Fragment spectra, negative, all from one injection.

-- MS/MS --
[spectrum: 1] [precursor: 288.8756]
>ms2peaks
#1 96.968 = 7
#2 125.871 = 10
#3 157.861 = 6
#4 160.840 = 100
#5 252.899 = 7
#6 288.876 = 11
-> Reads as inorganic or metal-containing ion. Confidence 0.80. It comes off at 2.0 min. CE 30.

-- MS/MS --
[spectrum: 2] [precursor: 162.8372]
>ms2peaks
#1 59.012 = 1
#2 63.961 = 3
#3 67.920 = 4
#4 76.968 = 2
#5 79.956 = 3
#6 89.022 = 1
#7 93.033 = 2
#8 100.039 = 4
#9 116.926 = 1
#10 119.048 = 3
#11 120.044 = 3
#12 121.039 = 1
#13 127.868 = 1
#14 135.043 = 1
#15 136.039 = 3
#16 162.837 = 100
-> Reads as inorganic or metal-containing ion. This scan alone may not settle the call. Confidence 0.73. It comes off at 2.0 min. CE 30.

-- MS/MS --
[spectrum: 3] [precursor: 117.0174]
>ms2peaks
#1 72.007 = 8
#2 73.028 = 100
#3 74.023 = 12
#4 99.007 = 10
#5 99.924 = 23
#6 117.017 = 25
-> Precursor loses CO2 to 73.028. The spectrum may be mixed. It comes off at 2.0 min. CE 30.

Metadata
Organism: Homo sapiens
Run details: genotype: wild type (negative control shRNA); time: 72 h pyruvate deprivation; treatment: nicotinamide 10 mM for 6 h, then pyruvate deprivation; material: colorectal cancer cells; method: negative mode, HSS T3 reversed phase; strain: RKO
Title: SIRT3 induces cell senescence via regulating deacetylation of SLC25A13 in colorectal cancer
